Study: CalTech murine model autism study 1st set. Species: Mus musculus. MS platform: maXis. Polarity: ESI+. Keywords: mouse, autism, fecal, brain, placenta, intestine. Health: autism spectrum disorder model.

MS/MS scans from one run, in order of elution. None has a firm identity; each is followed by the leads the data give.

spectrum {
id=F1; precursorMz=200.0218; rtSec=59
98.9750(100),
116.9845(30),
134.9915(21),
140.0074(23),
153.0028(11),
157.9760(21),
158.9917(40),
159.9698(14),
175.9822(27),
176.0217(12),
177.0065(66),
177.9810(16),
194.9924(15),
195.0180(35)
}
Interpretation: Probably not a sample metabolite as such: calcium adduct ion, CaC6H10NO4+. Confidence 0.97.

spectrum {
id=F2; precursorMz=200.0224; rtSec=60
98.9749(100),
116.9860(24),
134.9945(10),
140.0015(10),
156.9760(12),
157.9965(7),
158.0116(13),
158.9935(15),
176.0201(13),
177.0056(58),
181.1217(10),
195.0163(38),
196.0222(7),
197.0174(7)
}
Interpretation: Probably not a sample metabolite as such: calcium adduct ion, CaC6H10NO4+. Confidence 0.97.

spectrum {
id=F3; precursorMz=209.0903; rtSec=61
75.0262(9),
94.0619(19),
99.0011(8),
118.0645(18) C8H8N+ loss of C2H5NO3,
120.0447(27) C7H6NO+ (*C(=O)c1ccccc1N),
136.0748(40) C8H10NO+ (*CC(=O)c1ccccc1N),
146.0598(19) C9H8NO+ loss of CH5NO2,
150.0518(11),
162.9912(10),
174.0544(16) C10H8NO2+ loss of H2O + NH3,
187.0048(15),
192.0657(100) C10H10NO3+ loss of NH3,
193.0697(17),
209.0901(93) C10H13N2O3+ (precursor)
}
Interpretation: Kynurenine, Nc1ccccc1C(=O)CC(N)C(=O)O; C10H12N2O3, [M+H]+. No standard was run. Class: Organooxygen compounds. This scan alone may not settle the call. Confidence 0.93.
Candidates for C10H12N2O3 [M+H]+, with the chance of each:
  0.93 Kynurenine, Nc1ccccc1C(=O)CC(N)C(=O)O
  0.07 none of these

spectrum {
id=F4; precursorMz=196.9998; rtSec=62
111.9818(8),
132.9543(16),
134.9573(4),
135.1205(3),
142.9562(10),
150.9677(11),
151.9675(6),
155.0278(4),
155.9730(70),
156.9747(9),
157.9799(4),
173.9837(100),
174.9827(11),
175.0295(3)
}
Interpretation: Reads as inorganic or metal-containing ion. Confidence 0.80.

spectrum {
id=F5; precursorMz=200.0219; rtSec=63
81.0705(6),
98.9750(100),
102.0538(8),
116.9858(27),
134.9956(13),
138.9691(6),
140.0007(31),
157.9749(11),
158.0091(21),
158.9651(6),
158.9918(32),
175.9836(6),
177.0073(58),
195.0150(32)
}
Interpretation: Probably not a sample metabolite as such: calcium adduct ion, CaC6H10NO4+. Confidence 0.97.

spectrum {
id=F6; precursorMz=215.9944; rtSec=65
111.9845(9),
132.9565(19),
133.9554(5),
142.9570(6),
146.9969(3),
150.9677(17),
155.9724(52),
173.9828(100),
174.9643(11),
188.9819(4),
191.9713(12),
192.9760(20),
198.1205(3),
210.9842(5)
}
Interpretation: Reads as inorganic or metal-containing ion. Confidence 0.80.

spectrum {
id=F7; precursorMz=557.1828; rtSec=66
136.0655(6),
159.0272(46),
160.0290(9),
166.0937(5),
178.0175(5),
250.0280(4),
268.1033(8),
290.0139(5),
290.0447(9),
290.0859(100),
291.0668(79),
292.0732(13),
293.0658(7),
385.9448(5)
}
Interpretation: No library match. No confident formula.

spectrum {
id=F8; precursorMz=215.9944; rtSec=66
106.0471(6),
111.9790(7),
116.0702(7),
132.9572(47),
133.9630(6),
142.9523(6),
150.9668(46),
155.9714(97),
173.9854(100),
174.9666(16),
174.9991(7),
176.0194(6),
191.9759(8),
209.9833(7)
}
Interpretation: Reads as inorganic or metal-containing ion. Confidence 0.80.

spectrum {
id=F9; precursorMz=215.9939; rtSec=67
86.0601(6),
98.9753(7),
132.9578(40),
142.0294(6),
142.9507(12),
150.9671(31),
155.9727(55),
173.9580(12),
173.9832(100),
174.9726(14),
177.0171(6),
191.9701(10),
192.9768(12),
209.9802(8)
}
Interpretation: Reads as inorganic or metal-containing ion. Confidence 0.80.

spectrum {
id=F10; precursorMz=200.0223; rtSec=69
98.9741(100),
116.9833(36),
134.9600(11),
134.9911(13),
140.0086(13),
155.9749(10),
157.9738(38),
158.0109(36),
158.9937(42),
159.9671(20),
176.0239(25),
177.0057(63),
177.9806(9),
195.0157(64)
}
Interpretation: Probably not a sample metabolite as such: calcium adduct ion, CaC6H10NO4+. Confidence 0.97.

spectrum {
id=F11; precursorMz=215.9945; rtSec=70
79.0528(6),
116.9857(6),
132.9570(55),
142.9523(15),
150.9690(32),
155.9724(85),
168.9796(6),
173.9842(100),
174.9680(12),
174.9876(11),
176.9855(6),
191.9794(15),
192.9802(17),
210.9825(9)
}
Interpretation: Reads as inorganic or metal-containing ion. Confidence 0.80.

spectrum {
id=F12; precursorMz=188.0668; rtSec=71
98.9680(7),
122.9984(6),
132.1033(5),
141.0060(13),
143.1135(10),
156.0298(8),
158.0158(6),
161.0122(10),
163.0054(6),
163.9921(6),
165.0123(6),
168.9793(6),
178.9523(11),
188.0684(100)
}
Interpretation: Ion formula probably C9H11NNaO2+. This ion alone may not settle the call.

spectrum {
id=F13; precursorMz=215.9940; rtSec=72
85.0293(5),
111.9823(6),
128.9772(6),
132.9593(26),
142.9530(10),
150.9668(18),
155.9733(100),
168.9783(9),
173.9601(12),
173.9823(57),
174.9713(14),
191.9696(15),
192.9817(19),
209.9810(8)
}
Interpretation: Reads as inorganic or metal-containing ion. Confidence 0.80.

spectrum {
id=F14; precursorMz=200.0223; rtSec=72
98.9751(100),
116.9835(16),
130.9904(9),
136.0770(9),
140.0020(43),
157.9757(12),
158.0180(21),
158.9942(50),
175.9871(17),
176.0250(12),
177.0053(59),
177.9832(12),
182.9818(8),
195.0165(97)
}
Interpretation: Probably not a sample metabolite as such: calcium adduct ion, CaC6H10NO4+. Confidence 0.97.

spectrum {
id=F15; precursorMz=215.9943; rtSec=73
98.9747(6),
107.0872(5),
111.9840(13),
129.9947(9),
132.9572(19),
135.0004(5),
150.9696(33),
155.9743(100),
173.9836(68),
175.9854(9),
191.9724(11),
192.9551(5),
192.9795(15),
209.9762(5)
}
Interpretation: Reads as inorganic or metal-containing ion. Confidence 0.80.

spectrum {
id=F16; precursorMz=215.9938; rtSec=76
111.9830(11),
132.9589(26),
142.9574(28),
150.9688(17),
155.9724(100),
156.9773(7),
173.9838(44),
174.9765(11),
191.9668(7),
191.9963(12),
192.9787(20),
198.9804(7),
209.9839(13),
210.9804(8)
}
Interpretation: Reads as inorganic or metal-containing ion. Confidence 0.80.

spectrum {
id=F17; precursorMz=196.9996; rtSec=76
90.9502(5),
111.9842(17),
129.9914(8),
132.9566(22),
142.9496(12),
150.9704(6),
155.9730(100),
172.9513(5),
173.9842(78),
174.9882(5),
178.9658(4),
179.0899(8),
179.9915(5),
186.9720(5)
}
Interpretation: Reads as inorganic or metal-containing ion. Confidence 0.80.

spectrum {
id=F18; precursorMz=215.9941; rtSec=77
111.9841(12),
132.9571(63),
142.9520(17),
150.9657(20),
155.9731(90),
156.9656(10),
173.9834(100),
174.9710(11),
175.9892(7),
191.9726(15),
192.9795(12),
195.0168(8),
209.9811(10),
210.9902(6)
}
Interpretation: Reads as inorganic or metal-containing ion. Confidence 0.80.

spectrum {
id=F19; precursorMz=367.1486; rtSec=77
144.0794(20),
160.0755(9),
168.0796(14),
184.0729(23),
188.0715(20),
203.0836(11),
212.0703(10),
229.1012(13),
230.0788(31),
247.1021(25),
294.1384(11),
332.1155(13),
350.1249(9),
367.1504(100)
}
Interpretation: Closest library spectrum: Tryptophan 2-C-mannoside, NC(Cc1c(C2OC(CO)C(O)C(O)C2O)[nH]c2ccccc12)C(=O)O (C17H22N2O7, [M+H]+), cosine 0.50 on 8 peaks; too weak to name it. No confident formula. Low-mass fragments fit 144.0794 C10H10N+.

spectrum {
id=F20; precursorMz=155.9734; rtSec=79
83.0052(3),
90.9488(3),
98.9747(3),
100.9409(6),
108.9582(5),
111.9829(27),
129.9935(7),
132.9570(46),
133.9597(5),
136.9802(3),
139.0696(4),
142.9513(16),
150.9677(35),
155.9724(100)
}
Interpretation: Reads as inorganic or metal-containing ion. Confidence 0.80.

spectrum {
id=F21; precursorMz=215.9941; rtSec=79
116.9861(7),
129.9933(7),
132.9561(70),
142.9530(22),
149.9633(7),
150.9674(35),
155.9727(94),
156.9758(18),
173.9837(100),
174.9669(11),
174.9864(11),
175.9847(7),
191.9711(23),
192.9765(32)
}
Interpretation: Reads as inorganic or metal-containing ion. Confidence 0.80.

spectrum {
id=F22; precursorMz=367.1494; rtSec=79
129.0675(6),
132.0819(7),
144.0759(7),
172.0772(6),
183.0619(8),
183.0899(5) C12H11N2+ loss of C5H12O7,
184.0714(9) C9H12O4+•,
229.0966(8) C13H13N2O2+ loss of C4H10O5,
230.0803(33) C13H12NO3+ loss of C4H11NO4,
247.1066(26) C13H15N2O3+ loss of C4H8O4,
271.0610(10),
332.1095(6) C17H18NO6+ loss of H2O + NH3,
350.1219(18) C17H20NO7+ loss of NH3,
367.1482(100) C17H23N2O7+ (precursor)
}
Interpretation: [M+H]+ of C17H22N2O7; best candidate, uncertain: Tryptophan 2-C-mannoside, NC(Cc1c(C2OC(CO)C(O)C(O)C2O)[nH]c2ccccc12)C(=O)O. Confidence 0.55.
Candidates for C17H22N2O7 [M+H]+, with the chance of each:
  0.55 Tryptophan 2-C-mannoside, NC(Cc1c(C2OC(CO)C(O)C(O)C2O)[nH]c2ccccc12)C(=O)O
  0.27 O=C(O)C1Cc2c([nH]c3ccccc23)C(C(O)C(O)C(O)C(O)CO)N1
  0.05 1-beta-D-Glucopyranosyl-L-tryptophan, NC(Cc1cn(C2OC(CO)C(O)C(O)C2O)c2ccccc12)C(=O)O
  0.13 none of these

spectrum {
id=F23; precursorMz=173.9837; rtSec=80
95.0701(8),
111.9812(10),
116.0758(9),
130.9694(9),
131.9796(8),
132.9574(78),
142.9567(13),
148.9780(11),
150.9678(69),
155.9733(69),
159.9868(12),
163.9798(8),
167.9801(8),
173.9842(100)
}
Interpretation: Reads as inorganic or metal-containing ion. Confidence 0.80.

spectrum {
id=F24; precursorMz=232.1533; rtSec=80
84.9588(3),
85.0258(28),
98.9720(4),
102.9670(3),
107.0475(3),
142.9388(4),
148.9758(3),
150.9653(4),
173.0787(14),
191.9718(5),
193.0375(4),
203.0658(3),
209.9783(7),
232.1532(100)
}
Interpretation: The ion is C11H22NO4+.

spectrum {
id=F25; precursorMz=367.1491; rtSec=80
144.0794(25) C10H10N+,
156.0797(19) C11H10N+,
170.0631(13),
184.0774(16),
202.0848(30) C12H12NO2+ loss of C5H11NO5,
212.0730(15),
229.0927(17) C10H15NO5+•,
230.0785(29) C13H12NO3+ loss of C4H11NO4,
231.0829(12),
247.1049(40) C13H15N2O3+ loss of C4H8O4,
258.1135(14),
314.0996(12) C17H16NO5+ loss of 2 H2O + NH3,
350.1222(14) C17H20NO7+ loss of NH3,
367.1465(100) C17H23N2O7+ (precursor)
}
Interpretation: Ion formula probably C17H23N2O7+. Confidence 0.55.
Candidates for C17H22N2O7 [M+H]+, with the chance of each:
  0.45 Tryptophan 2-C-mannoside, NC(Cc1c(C2OC(CO)C(O)C(O)C2O)[nH]c2ccccc12)C(=O)O
  0.55 none of these

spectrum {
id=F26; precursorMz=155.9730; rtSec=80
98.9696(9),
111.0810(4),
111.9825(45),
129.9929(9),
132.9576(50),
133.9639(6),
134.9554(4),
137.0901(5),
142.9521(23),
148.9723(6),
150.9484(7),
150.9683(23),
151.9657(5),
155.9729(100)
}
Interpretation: Reads as inorganic or metal-containing ion. Confidence 0.80.

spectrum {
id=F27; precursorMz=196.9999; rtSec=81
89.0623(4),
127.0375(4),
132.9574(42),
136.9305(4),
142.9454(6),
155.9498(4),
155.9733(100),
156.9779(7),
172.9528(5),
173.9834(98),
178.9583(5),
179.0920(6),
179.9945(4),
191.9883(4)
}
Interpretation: Reads as inorganic or metal-containing ion. Confidence 0.80.

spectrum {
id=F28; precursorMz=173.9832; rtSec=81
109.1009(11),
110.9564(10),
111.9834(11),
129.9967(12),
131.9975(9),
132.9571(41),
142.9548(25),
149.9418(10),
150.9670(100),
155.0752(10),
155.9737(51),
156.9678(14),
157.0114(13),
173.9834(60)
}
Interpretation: Reads as inorganic or metal-containing ion. Confidence 0.80.

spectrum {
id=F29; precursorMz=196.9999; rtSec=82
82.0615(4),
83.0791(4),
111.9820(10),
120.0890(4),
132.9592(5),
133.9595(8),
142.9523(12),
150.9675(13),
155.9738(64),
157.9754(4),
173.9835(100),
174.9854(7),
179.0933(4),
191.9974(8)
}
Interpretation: Reads as inorganic or metal-containing ion. Confidence 0.80.
